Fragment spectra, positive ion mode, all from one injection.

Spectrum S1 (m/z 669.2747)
dominant, >50%: 337.1039, 353.0999, 609.2506 [C28H42NaO13+], 669.2731 [C30H46NaO15+ precursor] | major, 15-50%: 227.1413 [C14H20NaO+], 338.1062, 354.1022, 489.2120 [C24H34NaO9+], 549.2292 [C26H38NaO11+], 610.2568 | minor, 4-15%: 169.1023 [C13H13+], 353.1947, 369.1700 [C20H26NaO5+], 429.1858
Result: Tentative composition C30H46NaO15+. Observed at 316 s.

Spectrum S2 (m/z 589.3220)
dominant, >50%: 227.1273 [C12H19O4+], 383.2057 [C20H31O7+], 401.2173 [C20H33O8+] | major, 15-50%: 125.0960 [C8H13O+], 157.0853 [C8H13O3+], 171.1015 [C9H15O3+], 175.0953, 189.1124 [C9H17O4+], 213.1121 [C11H17O4+], 397.2233 [C21H33O7+], 402.2199, 415.2329 [C21H35O8+], 553.3028 [C29H45O10+], 571.3113 [C29H47O11+]
Result: Tentative composition C29H49O12+. Observed at 338 s.

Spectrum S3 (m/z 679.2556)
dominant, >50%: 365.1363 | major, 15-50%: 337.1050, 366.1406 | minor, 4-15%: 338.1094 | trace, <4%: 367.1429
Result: Candidate ion formulas, none certain: C28H43N2O17+ 0.10. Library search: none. Observed at 377 s.

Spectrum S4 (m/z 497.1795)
dominant, >50%: 497.1789 [C25H30NaO9+ precursor] | major, 15-50%: 261.1098 [C13H18NaO4+] | minor, 4-15%: 197.0173, 215.0267, 233.0781 [C11H14NaO4+], 277.0680 [C12H14NaO6+], 381.0978, 495.2875 | trace, <4%: 105.0349, 149.0607 [C9H9O2+], 262.1128, 267.0553, 285.0618 [C12H13O8+], 495.3275
Result: Tentative composition C25H30NaO9+. This scan alone may not settle the call. Observed at 337 s.

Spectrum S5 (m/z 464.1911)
dominant, >50%: 149.0592 [C9H9O2+] | major, 15-50%: 149.0233 [C8H5O3+] | minor, 4-15%: 105.0332 [C7H5O+], 125.0949, 150.0620, 193.0849, 215.0233, 285.0649, 393.0827, 461.2127, 461.2602, 462.2580 | trace, <4%: 233.0777, 462.2211
Result: Ion C23H30NO9+, likely [M+NH4]+ of C23H26O9; structure open. This scan alone may not settle the call. Observed at 310 s.
Ranked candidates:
- O=C(OCCOCCOCCOCCOCCOc1ccc([N+](=O)[O-])cc1)c1ccccc1 as [M+H]+, p=0.12
- O=C(OCCOCCOCCOCCOC(=O)c1ccccc1C(=O)O)c1ccccc1 as [M+NH4]+ (in silico), p=0.07
- other, p=0.81

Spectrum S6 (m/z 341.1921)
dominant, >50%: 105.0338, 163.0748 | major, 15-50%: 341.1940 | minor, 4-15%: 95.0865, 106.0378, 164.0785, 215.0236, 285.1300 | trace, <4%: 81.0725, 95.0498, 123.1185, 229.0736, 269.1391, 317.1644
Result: Formula: undetermined. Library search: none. Observed at 356 s.

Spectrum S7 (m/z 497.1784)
dominant, >50%: 497.1783 [C25H30NaO9+ precursor] | major, 15-50%: 261.1093 [C13H18NaO4+] | minor, 4-15%: 215.0236, 233.0769, 277.0648, 285.0634, 495.2849 | trace, <4%: 95.0499 [C6H7O+], 123.1174 [C9H15+], 129.0534 [C4H10NaO3+], 149.0584 [C7H10NaO2+], 153.0931, 163.0769, 381.0938 [C19H18NaO7+]
Result: Ion C25H30NaO9+, likely [M+Na]+ of C25H30O9; structure open. Class: Benzene and substituted derivatives. This scan alone may not settle the call. Observed at 335 s.

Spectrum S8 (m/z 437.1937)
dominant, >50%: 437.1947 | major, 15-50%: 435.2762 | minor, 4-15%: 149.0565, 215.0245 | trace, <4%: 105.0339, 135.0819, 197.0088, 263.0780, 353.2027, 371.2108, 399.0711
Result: Tentative composition C24H30NaO6+. This scan alone may not settle the call. Observed at 348 s.

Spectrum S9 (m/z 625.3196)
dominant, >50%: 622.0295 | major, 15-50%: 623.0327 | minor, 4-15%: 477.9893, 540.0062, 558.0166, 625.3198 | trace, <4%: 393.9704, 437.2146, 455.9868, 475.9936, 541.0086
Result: Tentative composition C30H50NaO12+. This scan alone may not settle the call. Some main peaks are unassigned, so the spectrum may be mixed. Observed at 351 s.

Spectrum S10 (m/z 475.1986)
dominant, >50%: 149.0591 [C9H9O2+] | major, 15-50%: 105.0337 [C7H5O+] | minor, 4-15%: 149.0255, 150.0620, 163.0750 [C10H11O2+], 257.0995, 473.2496, 473.3026 | trace, <4%: 117.0899, 137.0970, 193.0853, 233.0820, 262.1101, 429.3357
Result: Tentative composition C25H31O9+. Observed at 341 s.
Ranked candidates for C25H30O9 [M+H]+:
- O=C(OCCOCCOCCOCCOCCOC(=O)c1ccccc1)C(=O)c1ccccc1, p=0.49
- other, p=0.51

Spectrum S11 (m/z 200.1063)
dominant, >50%: 109.0524 [C6H7NO+•] | major, 15-50%: 107.0740 [C7H9N+•], 108.0444 [C6H6NO+], 200.1065 [C13H14NO+ precursor] | minor, 4-15%: 106.0646 [C7H8N+], 110.0556, 185.0822 | trace, <4%: 80.0514, 81.0344, 167.0715
Result: Tentatively 3-(4-methylanilino)phenol, Cc1ccc(Nc2cccc(O)c2)cc1 or a related isomer (C13H13NO, [M+H]+). Class: Benzene and substituted derivatives. Observed at 305 s.

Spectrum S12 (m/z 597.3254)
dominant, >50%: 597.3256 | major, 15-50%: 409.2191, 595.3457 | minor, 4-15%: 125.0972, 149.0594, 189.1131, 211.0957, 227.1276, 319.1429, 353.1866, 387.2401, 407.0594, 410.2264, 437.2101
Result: Composition C29H50NaO11+; not identified further. This scan alone may not settle the call. Observed at 346 s.

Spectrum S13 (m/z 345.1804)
dominant, >50%: 105.0344 [C7H5O+], 163.0755 [C10H11O2+], 289.1171 [C11H23NaO5P+], 345.1807 [C15H31NaO5P+ precursor] | minor, 4-15%: 106.0371, 164.0792, 215.0446 [C7H13NaO4P+], 233.0531 | trace, <4%: 97.1017, 149.0629, 215.0219, 228.9795, 245.0685, 290.1213
Result: Ion C15H31NaO5P+, likely [M+Na]+ of C15H31O5P; structure open. Class: Organic phosphonic acids and derivatives. This scan alone may not settle the call. Observed at 388 s.
Ranked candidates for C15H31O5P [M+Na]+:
- butyl 3-dibutoxyphosphorylpropanoate, CCCCOC(=O)CCP(=O)(OCCCC)OCCCC, p=0.33
- butyl 2-dibutoxyphosphorylpropanoate, CCCCOC(=O)C(C)P(=O)(OCCCC)OCCCC, p=0.05
- other, p=0.62

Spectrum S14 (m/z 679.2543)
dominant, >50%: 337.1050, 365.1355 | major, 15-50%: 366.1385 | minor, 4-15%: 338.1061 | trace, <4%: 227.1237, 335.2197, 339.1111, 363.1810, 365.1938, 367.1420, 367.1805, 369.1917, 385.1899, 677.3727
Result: Candidate ion formulas, none certain: C28H43N2O17+ 0.18. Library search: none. Observed at 337 s.

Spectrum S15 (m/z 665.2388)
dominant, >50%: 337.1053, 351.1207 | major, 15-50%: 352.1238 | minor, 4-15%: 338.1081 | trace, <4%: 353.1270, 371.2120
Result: Candidate ion formulas, none certain: C27H41N2O17+ 0.15. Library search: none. Observed at 383 s.

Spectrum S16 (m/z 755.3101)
dominant, >50%: 755.3121 [C34H52NaO17+ precursor] | major, 15-50%: 695.2899 [C32H48NaO15+], 696.2941 | minor, 4-15%: 253.1578 [C16H22NaO+], 313.1803 [C20H25O3+], 515.2275 [C26H36NaO9+], 575.2491 [C28H40NaO11+], 635.2674 [C30H44NaO13+], 636.2689 | trace, <4%: 195.1150, 254.1609, 455.2056 [C24H32NaO7+], 576.2535, 697.2972
Result: Tentative composition C34H52NaO17+. Observed at 331 s.

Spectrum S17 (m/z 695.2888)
dominant, >50%: 695.2897 [C32H48NaO15+ precursor] | major, 15-50%: 253.1571 [C16H22NaO+], 575.2457 [C28H40NaO11+], 635.2693 [C30H44NaO13+] | minor, 4-15%: 337.1034, 351.2183 [C20H31O5+], 365.1378, 383.1745, 385.1862 [C19H29O8+], 409.1596, 455.2052 [C24H32NaO7+], 515.2315 [C19H40NaO14+], 636.2741, 693.3981
Result: Ion C32H48NaO15+, likely [M+Na]+ of C32H48O15; structure open. This scan alone may not settle the call. Observed at 333 s.

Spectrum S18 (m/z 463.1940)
dominant, >50%: 463.1935 [C22H32NaO9+ precursor] | major, 15-50%: 347.1094 [C16H20NaO7+] | minor, 4-15%: 348.1180 [C16H21NaO7+•] | trace, <4%: 125.0940 [C6H14NaO+], 145.0999, 149.0596 [C9H9O2+], 233.0780 [C11H14NaO4+], 243.0826, 261.1065, 271.1166 [C11H20NaO6+], 285.0616 [C12H13O8+], 461.2094, 461.2503, 461.2956
Result: Ion C22H32NaO9+, likely [M+Na]+ of C22H32O9; structure open. Observed at 322 s.

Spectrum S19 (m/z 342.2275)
dominant, >50%: 105.0343 [C7H5O+], 163.0751 [C10H11O2+] | minor, 4-15%: 81.0715, 86.0977, 95.0850 [C7H11+], 132.1025, 133.1010 [C10H13+], 147.1169 [C11H15+], 149.0580, 164.0793, 165.1283 [C11H17O+], 193.1237 [C12H17O2+], 210.1479, 278.2161
Result: Ion C18H32NO5+, likely [M+NH4]+ of C18H28O5; structure open. Observed at 346 s.
Ranked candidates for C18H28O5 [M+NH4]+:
- 2-[2-(2-ethoxypropoxy)propoxy]propyl benzoate, CCOC(C)COC(C)COC(C)COC(=O)c1ccccc1, p=0.24
- CC(C)OCC(C)OCCOCC(C)OC(=O)c1ccccc1, p=0.05
- other, p=0.71

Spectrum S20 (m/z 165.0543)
dominant, >50%: 121.0288 [C7H5O2+] | major, 15-50%: 105.0365 | minor, 4-15%: 77.0409, 84.9615, 95.0484 [C6H7O+], 106.0461, 111.0465, 122.0320, 165.0534 [C9H9O3+ precursor] | trace, <4%: 102.9707
Result: Composition C9H9O3+; not identified further. This scan alone may not settle the call. Observed at 308 s.

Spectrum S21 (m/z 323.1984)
dominant, >50%: 137.0000 [C3H6O4P+] | minor, 4-15%: 109.0054 [C2H6O3P+], 155.0107 [C3H8O5P+] | trace, <4%: 138.0025, 211.0732
Result: [M+H]+ of C15H31O5P, probably butyl 3-dibutoxyphosphorylpropanoate, CCCCOC(=O)CCP(=O)(OCCCC)OCCCC. Class: Organic phosphonic acids and derivatives. Observed at 388 s.
Ranked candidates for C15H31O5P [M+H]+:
- butyl 3-dibutoxyphosphorylpropanoate, CCCCOC(=O)CCP(=O)(OCCCC)OCCCC, p=0.72
- other, p=0.28

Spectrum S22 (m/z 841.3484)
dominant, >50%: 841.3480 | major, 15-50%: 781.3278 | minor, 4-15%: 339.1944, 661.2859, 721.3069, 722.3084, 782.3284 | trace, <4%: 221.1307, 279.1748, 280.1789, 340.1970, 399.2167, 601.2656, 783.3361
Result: Neutral losses: C2H4O2 to 781.3278, C6H12O6 to 661.2859. Formula: undetermined. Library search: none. Observed at 341 s.

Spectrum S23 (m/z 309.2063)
dominant, >50%: 193.1225 [C12H17O2+] | major, 15-50%: 194.1271 | minor, 4-15%: 81.0713, 123.0448 [C7H7O2+], 165.0881, 179.1059, 197.0124 | trace, <4%: 95.0834, 105.0356, 105.0723, 117.0714, 119.0835, 137.0575, 145.1024
Result: Tentative composition C18H29O4+. This ion alone may not settle the call. Observed at 386 s.

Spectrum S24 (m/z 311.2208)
dominant, >50%: 149.0595 [C9H9O2+] | major, 15-50%: 105.0344 [C7H5O+] | minor, 4-15%: 93.0722, 95.0853 [C7H11+], 105.0695 [C8H9+], 107.0856 [C8H11+], 109.1033, 119.0494 [C8H7O+], 133.1023 [C10H13+], 163.1111, 215.0222 | trace, <4%: 95.0500, 141.0878, 203.1055
Result: Composition C18H31O4+; not identified further. This scan alone may not settle the call. Observed at 332 s.

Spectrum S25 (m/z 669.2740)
dominant, >50%: 609.2521 [C28H42NaO13+], 669.2736 [C30H46NaO15+ precursor] | major, 15-50%: 227.1414 [C14H20NaO+], 489.2097 [C24H34NaO9+], 549.2301 [C26H38NaO11+], 610.2548 | minor, 4-15%: 169.1000, 287.1650 [C18H23O3+], 337.1046, 353.1000, 353.1933 [C17H30NaO6+], 369.1676 [C20H26NaO5+], 429.1888 [C22H30NaO7+], 550.2376 [C26H39NaO11+•]
Result: Tentative composition C30H46NaO15+. Observed at 318 s.

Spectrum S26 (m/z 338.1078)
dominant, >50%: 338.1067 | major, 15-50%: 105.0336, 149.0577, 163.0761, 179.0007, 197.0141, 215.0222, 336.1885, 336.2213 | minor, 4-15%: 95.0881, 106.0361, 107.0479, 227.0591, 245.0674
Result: Tentative composition C18H18NaO5+. The selected precursor is its M+1 isotope peak. Observed at 318 s.

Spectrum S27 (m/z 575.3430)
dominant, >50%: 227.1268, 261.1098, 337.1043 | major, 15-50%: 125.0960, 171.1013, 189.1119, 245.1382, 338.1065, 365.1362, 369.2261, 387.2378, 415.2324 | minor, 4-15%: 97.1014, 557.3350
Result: Tentative composition C29H51O11+. Observed at 346 s.

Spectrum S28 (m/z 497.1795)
dominant, >50%: 497.1785 [C25H30NaO9+ precursor] | minor, 4-15%: 233.0773, 261.1093 [C13H18NaO4+], 381.0940 [C19H18NaO7+] | trace, <4%: 109.1017 [C8H13+], 149.0596 [C9H9O2+], 157.0821, 234.0802, 245.0680, 262.1139, 285.0619 [C12H13O8+], 305.1003 [C14H18NaO6+], 382.0975, 495.2885
Result: Tentative composition C25H30NaO9+. This scan alone may not settle the call. Observed at 340 s.

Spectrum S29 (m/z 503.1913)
dominant, >50%: 149.0599 [C9H9O2+] | major, 15-50%: 105.0333 [C7H5O+] | minor, 4-15%: 150.0624, 282.0836, 361.2747, 501.3357 | trace, <4%: 105.0712, 163.0772, 193.0858, 337.1308, 373.2264, 389.0932, 391.2398, 501.2819
Result: Ion C26H31O10+, likely [M+H]+ of C26H30O10; structure open. Observed at 374 s.
Ranked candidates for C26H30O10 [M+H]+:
- O=C(CCC(=O)OCCOCCOC(=O)c1ccccc1)OCCOCCOC(=O)c1ccccc1 (in silico), p=0.15
- other, p=0.85

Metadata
Source: Homo sapiens
Acquired on: maXis
Preparation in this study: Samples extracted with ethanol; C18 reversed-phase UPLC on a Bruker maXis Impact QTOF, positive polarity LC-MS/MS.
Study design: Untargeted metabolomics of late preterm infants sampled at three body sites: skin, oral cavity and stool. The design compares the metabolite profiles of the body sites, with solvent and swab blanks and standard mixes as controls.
Material: oral cavity swab
Method: C18 RP-UPLC maXis Impact positive mode
Clinical group: healthy late preterm infant
Tags: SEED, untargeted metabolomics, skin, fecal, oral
